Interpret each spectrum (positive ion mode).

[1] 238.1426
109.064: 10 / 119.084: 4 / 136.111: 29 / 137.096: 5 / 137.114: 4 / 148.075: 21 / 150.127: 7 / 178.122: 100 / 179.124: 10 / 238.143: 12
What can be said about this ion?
C13H20NO3+; most likely C13H19NO3 as [M+H]+. No structure assigned. Observed at 5.4 min.
Fragment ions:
238.143 = C13H20NO3+ (precursor)
178.122 = C11H16NO+
150.127 = C10H16N+
148.075 = C9H10NO+
137.096 = C9H13O+
136.111 = C9H14N+
119.084 = C9H11+
109.064 = C7H9O+

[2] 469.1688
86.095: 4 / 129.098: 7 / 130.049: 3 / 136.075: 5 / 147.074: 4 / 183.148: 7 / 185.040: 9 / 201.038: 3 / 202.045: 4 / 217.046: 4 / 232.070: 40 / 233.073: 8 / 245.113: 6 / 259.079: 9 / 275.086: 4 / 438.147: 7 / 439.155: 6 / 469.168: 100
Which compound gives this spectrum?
[M+Na]+ of C20H30O11; a weak lead is COc1cc(C=CCO)cc(OC)c1OC(CO)COC1OC(CO)C(O)C(O)C1O or something close to it. Class: Organooxygen compounds. A better scan would help confirm this. Observed at 3.3 min.
Possible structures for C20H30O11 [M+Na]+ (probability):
COc1cc(C=CCO)cc(OC)c1OC(CO)COC1OC(CO)C(O)C(O)C1O, p=0.57
not listed, p=0.43
Fragment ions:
469.168 = C20H30NaO11+ (precursor)
439.155 = C19H28NaO10+
438.147 = C19H27NaO10+•
275.086 = C13H16NaO5+
245.113 = C13H18NaO3+
232.070 = C11H13NaO4+•
217.046 = C10H10NaO4+
185.040 = C6H10NaO5+

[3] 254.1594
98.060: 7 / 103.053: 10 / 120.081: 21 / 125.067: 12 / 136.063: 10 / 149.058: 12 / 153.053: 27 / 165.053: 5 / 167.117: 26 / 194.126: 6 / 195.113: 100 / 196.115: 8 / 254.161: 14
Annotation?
[M+H]+ of C11H19N5O2; a weak lead is Verpacamide A, NC(N)=NCCCC1NC(=O)C2CCCN2C1=O or something close to it. Class: Carboxylic acids and derivatives. Observed at 0.4 min.
Possible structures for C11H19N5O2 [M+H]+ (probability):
Verpacamide A, NC(N)=NCCCC1NC(=O)C2CCCN2C1=O, p=0.62
not listed, p=0.38
Fragment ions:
254.161 = C11H20N5O2+ (precursor)
195.113 = C10H15N2O2+
167.117 = C9H15N2O+
153.053 = C6H7N3O2+•
120.081 = C8H10N+
103.053 = C8H7+
98.060 = C5H8NO+

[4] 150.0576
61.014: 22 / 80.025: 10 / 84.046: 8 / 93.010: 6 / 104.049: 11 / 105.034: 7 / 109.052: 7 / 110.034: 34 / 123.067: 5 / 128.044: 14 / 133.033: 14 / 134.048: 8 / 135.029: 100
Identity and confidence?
Composition C5H12NO2S+; not identified further. A better scan would help confirm this. Some main peaks are unassigned, so the spectrum may be mixed. Observed at 0.3 min.

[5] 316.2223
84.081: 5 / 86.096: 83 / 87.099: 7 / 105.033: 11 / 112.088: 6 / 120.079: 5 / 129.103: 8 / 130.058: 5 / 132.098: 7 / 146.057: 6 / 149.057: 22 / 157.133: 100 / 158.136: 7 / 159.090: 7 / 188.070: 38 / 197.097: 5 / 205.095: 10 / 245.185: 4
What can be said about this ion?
C15H30N3O4+; most likely C15H29N3O4 as [M+H]+. No structure assigned. A better scan would help confirm this. Observed at 3.4 min.
Possible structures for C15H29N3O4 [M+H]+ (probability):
Ala-Leu-Leu, CC(C)CC(NC(=O)C(CC(C)C)NC(=O)C(C)N)C(=O)O, p=0.10
Ala-Leu-Ile, CCC(C)C(NC(=O)C(CC(C)C)NC(=O)C(C)N)C(=O)O, p=0.04
Ala-Ile-Ile, CCC(C)C(NC(=O)C(NC(=O)C(C)N)C(C)CC)C(=O)O, p=0.03
Ala-Ile-Leu, CCC(C)C(NC(=O)C(C)N)C(=O)NC(CC(C)C)C(=O)O, p=0.03
not listed, p=0.80
Fragment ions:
245.185 = C12H25N2O3+
159.090 = C10H11N2+
157.133 = C8H17N2O+
149.057 = C7H7N3O+•
129.103 = C6H13N2O+
105.033 = C7H5O+
86.096 = C5H12N+
84.081 = C5H10N+

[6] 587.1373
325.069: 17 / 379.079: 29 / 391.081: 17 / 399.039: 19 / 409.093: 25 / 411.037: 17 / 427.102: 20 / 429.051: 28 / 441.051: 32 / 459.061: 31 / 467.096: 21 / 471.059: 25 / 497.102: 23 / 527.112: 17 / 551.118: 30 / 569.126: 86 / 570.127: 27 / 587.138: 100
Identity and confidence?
[M+Na]+ of C26H28O14; probably Apigenin 6-C-glucoside 8-C-arabinoside, O=c1cc(-c2ccc(O)cc2)oc2c(C3OC(CO)C(O)C3O)c(O)c(C3OC(CO)C(O)C(O)C3O)c(O)c12 or a near isomer. Observed at 3.5 min.
Possible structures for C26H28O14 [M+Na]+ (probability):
Schaftoside, O=c1cc(-c2ccc(O)cc2)oc2c(C3OCC(O)C(O)C3O)c(O)c(C3OC(CO)C(O)C(O)C3O)c(O)c12, p=0.08
Isoschaftoside, O=c1cc(-c2ccc(O)cc2)oc2c(C3OC(CO)C(O)C(O)C3O)c(O)c(C3OCC(O)C(O)C3O)c(O)c12, p=0.06
Apigenin 6-C-glucoside 8-C-arabinoside, O=c1cc(-c2ccc(O)cc2)oc2c(C3OC(CO)C(O)C3O)c(O)c(C3OC(CO)C(O)C(O)C3O)c(O)c12, p=0.03
not listed, p=0.83
Fragment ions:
587.138 = C26H28NaO14+ (precursor)
569.126 = C26H26NaO13+
527.112 = C24H24NaO12+
391.081 = C13H20NaO12+

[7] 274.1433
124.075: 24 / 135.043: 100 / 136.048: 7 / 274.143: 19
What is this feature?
[M+H]+ of C16H19NO3, probably Piperamide-C5:1, O=C(C=CCCc1ccc2c(c1)OCO2)N1CCCC1. Class: Benzodioxoles. Observed at 5.5 min.
Possible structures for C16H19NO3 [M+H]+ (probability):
Piperamide-C5:1, O=C(C=CCCc1ccc2c(c1)OCO2)N1CCCC1, p=0.71
not listed, p=0.29
Fragment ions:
274.143 = C16H20NO3+ (precursor)
135.043 = C8H7O2+ methylenedioxybenzyl or methoxybenzoyl
124.075 = C7H10NO+ from *C=CC(=O)N1CCCC1

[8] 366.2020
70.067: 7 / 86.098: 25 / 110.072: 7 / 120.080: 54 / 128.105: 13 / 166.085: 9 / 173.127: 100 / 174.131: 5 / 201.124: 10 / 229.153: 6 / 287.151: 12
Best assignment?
[M+H]+ of C18H27N3O5; a weak lead is Ser-Leu-Phe, CC(C)CC(NC(=O)C(N)CO)C(=O)NC(Cc1ccccc1)C(=O)O or something close to it. Class: Polypeptides. Observed at 3.8 min.
Possible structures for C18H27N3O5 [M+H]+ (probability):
Ser-Leu-Phe, CC(C)CC(NC(=O)C(N)CO)C(=O)NC(Cc1ccccc1)C(=O)O, p=0.26
Ser-Ile-Phe, CCC(C)C(NC(=O)C(N)CO)C(=O)NC(Cc1ccccc1)C(=O)O, p=0.07
not listed, p=0.67
Fragment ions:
287.151 = C17H21NO3+•
229.153 = C11H21N2O3+
201.124 = C9H17N2O3+
173.127 = C8H17N2O2+
166.085 = C9H12NO2+
120.080 = C8H10N+

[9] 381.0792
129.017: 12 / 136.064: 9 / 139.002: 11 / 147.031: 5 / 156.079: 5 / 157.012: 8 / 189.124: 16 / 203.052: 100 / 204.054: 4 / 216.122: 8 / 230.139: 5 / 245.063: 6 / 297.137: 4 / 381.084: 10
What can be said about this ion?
Composition C15H18NaO10+; not identified further. A better scan would help confirm this. Observed at 0.3 min.
Fragment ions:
245.063 = C8H14NaO7+
203.052 = C6H12NaO6+
157.012 = C6H5O5+
129.017 = C5H5O4+

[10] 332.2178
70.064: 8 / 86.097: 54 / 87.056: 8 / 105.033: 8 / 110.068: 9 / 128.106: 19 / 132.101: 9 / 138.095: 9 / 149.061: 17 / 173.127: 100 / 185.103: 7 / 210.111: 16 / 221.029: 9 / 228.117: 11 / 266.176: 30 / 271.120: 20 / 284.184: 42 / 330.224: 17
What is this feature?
Best ion formula, uncertain: C15H30N3O5+. Observed at 3.6 min.
Possible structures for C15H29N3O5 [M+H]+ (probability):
Ser-Leu-Leu, CC(C)CC(NC(=O)C(CC(C)C)NC(=O)C(N)CO)C(=O)O, p=0.19
Ser-Ile-Ile, CCC(C)C(NC(=O)C(NC(=O)C(N)CO)C(C)CC)C(=O)O, p=0.17
Ser-Ile-Leu, CCC(C)C(NC(=O)C(N)CO)C(=O)NC(CC(C)C)C(=O)O, p=0.08
Ser-Leu-Ile, CCC(C)C(NC(=O)C(CC(C)C)NC(=O)C(N)CO)C(=O)O, p=0.06
Thr-Val-Ile, CCC(C)C(NC(=O)C(NC(=O)C(N)C(C)O)C(C)C)C(=O)O, p=0.04
not listed, p=0.46
Fragment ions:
173.127 = C8H17N2O2+
132.101 = C6H14NO2+
128.106 = C7H14NO+
105.033 = C7H5O+
87.056 = C3H7N2O+
86.097 = C5H12N+
70.064 = C4H8N+

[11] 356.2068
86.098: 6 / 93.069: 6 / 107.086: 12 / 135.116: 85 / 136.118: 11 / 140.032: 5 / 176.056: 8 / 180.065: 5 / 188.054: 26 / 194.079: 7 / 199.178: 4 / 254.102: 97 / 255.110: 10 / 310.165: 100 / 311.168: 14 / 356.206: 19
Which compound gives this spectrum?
C18H30NO6+; most likely C18H29NO6 as [M+H]+. No structure assigned. Observed at 3.9 min.
Fragment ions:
356.206 = C18H30NO6+ (precursor)
310.165 = C16H24NO5+
255.110 = C12H17NO5+•
254.102 = C12H16NO5+
194.079 = C10H12NO3+
188.054 = C7H10NO5+
180.065 = C9H10NO3+
135.116 = C10H15+
107.086 = C8H11+
93.069 = C7H9+

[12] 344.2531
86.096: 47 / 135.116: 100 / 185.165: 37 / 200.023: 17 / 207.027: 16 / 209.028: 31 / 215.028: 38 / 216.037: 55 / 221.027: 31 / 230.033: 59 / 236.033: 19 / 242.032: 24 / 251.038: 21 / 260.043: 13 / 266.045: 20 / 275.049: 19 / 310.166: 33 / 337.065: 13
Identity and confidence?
Best ion formula, uncertain: C17H34N3O4+. A better scan would help confirm this. Some main peaks are unassigned, so the spectrum may be mixed. Observed at 3.6 min.

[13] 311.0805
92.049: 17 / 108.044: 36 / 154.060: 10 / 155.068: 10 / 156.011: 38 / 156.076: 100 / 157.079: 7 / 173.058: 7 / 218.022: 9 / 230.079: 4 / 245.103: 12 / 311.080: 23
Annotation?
[M+H]+ of C12H14N4O4S, probably Sulfadimethoxine, COc1cc(NS(=O)(=O)c2ccc(N)cc2)nc(OC)n1. Class: Benzene and substituted derivatives. Observed at 4.4 min.
Possible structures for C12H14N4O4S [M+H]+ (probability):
Sulfadimethoxine, COc1cc(NS(=O)(=O)c2ccc(N)cc2)nc(OC)n1, p=0.79
sulphamoprine, COc1cc(OC)nc(NS(=O)(=O)c2ccc(N)cc2)n1, p=0.09
Sulfadoxine, COc1ncnc(NS(=O)(=O)c2ccc(N)cc2)c1OC, p=0.05
not listed, p=0.07
Fragment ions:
311.080 = C12H15N4O4S+ (precursor)
245.103 = C12H13N4O2+
218.022 = C6H8N3O4S+ from *S(=O)(=O)Nc1cc(OC)nc(OC)n1
156.076 = C6H10N3O2+ from *Nc1cc(OC)nc(OC)n1
156.011 = C6H6NO2S+ from *S(=O)(=O)c1ccc(N)cc1
154.060 = C6H8N3O2+ from *Nc1cc(OC)nc(OC)n1
108.044 = C6H6NO+
92.049 = C6H6N+ from *c1ccc(N)cc1

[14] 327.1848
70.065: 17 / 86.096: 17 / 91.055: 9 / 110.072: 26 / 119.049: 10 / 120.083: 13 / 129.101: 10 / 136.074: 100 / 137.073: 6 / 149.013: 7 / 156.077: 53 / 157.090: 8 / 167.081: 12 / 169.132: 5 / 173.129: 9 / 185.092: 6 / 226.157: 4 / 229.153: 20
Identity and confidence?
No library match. No confident formula. By mass alone: 86.096 C5H12N+, 70.065 C4H8N+. Possible markers: 86.096 (leucine or isoleucine immonium), 70.065 (proline immonium). Observed at 3.1 min.

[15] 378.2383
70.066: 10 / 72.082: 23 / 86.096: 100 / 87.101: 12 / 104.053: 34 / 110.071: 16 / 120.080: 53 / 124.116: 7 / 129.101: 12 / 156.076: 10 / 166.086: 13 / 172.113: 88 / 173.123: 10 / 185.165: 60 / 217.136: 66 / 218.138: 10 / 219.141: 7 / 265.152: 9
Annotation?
[M+H]+ of C20H31N3O4; a weak lead is Val-Leu-Phe, CC(C)CC(NC(=O)C(N)C(C)C)C(=O)NC(Cc1ccccc1)C(=O)O or something close to it. Class: Polypeptides. Observed at 3.9 min.
Fragment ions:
265.152 = C14H21N2O3+
185.165 = C10H21N2O+
166.086 = C9H12NO2+
156.076 = C6H10N3O2+
129.101 = C6H13N2O+
120.080 = C8H10N+
110.071 = C5H8N3+
86.096 = C5H12N+
72.082 = C4H10N+
70.066 = C4H8N+

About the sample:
Source given for the study: food metagenome
Instrument: maXis
Setting: solid material, frozen
Food category: food_source_plant
Method: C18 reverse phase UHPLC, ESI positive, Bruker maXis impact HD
Extract: ethanol-water (19:1)
Material: Palm_hearts_cooked_assume_fat_not_added_in_cooking
Project: GFOP - Food - Beverage - Data set 1
Keywords: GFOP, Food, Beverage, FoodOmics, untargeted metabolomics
